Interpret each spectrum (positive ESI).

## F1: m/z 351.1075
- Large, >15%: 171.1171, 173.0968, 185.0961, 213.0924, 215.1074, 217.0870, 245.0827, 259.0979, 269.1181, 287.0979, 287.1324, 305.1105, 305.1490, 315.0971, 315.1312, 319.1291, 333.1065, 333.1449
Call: Probably not a sample metabolite as such: calcium adduct ion, CaC12H22N3O5Na+. (p = 0.54). Elutes at 3.5 min.

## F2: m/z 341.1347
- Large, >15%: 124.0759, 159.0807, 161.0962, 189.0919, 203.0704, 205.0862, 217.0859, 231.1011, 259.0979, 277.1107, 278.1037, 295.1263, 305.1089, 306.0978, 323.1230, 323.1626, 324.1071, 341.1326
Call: Mass differences fit NH3 to 324.1071, H2O + NH3 to 306.0978. By mass alone: 124.0759 C7H10NO+. No formula scored well. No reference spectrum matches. Elutes at 3.5 min.

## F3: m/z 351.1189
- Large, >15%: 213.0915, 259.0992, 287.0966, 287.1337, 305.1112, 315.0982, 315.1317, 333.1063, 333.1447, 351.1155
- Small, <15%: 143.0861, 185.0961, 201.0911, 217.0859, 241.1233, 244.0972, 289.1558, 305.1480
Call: Mass differences fit 2 H2O to 315.0982. By mass alone: 143.0861 C11H11+. No formula scored well. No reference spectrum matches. Elutes at 3.5 min.

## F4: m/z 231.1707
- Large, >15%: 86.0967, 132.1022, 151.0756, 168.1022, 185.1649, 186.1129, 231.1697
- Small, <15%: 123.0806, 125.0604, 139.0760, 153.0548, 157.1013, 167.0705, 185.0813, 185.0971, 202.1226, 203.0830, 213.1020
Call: Likely formula C11H22N2O3 ([M+H]+, ion C11H23N2O3+). A better scan would help confirm this. (p = 0.77). Elutes at 3.5 min.
Annotated peaks: 86.0967: C5H12N+ (C6H11NO3 lost); 123.0806: C8H11O+ (C3H12N2O2 lost); 125.0604: C7H9O2+ (C4H14N2O lost); 132.1022: C6H14NO2+ (C5H9NO lost); 139.0760: C8H11O2+ (C3H12N2O lost); 168.1022: C9H14NO2+ (C2H9NO lost); 185.1649: C10H21N2O+ (CH2O2 lost); 186.1129: C9H16NO3+ (C2H7N lost); 231.1697: precursor

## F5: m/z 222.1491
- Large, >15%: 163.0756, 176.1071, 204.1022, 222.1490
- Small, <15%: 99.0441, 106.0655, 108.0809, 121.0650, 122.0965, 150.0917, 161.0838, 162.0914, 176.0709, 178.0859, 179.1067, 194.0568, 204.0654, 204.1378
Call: Composition C13H20NO2+; not identified further. (p = 0.99). Elutes at 3.6 min.
Annotated peaks: 99.0441: C5H7O2+ (C8H13N lost); 106.0655: C7H8N+ (C6H12O2 lost); 108.0809: C7H10N+ (C6H10O2 lost); 121.0650: C8H9O+ (C5H11NO lost); 122.0965: C8H12N+ (C5H8O2 lost); 150.0917: C9H12NO+ (C4H8O lost); 161.0838: C10H11NO+•; 162.0914: C10H12NO+ (C3H8O lost); 163.0756: C10H11O2+ (C3H9N lost); 176.1071: C11H14NO+ (C2H6O lost); 178.0859: C10H12NO2+ (C3H8 lost); 179.1067: C11H15O2+ (C2H5N lost); 204.1378: C13H18NO+ (H2O lost); 222.1490: precursor

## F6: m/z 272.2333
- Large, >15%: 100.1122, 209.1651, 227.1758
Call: Mass differences fit C2H7N to 227.1758. Candidate ion formulas, none certain: C14H30N3O2+ (score 0.86, explains 96%). Top candidate: [M+H]+ of C14H29N3O2. Under C14H30N3O2+: fragment formulas: 227.1758 C12H23N2O2+, 209.1651 C12H21N2O+, 100.1122 C6H14N+. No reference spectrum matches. Elutes at 3.7 min.

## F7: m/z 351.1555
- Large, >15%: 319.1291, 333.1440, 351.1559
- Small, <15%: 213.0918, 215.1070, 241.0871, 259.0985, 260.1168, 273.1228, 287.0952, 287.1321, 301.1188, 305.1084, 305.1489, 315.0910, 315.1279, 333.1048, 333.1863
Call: Best ion formula, uncertain: C17H23N2O6+. (p = 0.85). Elutes at 3.7 min.
Annotated peaks: 213.0918: C14H13O2+ (C3H10N2O4 lost); 215.1070: C14H15O2+ (C3H8N2O4 lost); 241.0871: C15H13O3+ (C2H10N2O3 lost); 273.1228: C15H17N2O3+ (C2H6O3 lost); 301.1188: C16H17N2O4+ (CH6O2 lost); 305.1489: C16H21N2O4+ (CH2O2 lost); 319.1291: C16H19N2O5+ (CH4O lost); 333.1440: C17H21N2O5+ (H2O lost); 351.1559: precursor

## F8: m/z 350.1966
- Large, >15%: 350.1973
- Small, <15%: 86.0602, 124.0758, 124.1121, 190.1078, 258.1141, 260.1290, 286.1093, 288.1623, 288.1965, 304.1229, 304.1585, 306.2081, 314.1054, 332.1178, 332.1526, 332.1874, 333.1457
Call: Best ion formula, uncertain: C19H28NO5+. This ion alone may not settle the call. Elutes at 3.8 min.

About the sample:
Acquired on: Q Exactive
Method: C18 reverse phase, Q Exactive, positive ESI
Run type: blank
Title: Lab ETNP 2017 and 2018
Repository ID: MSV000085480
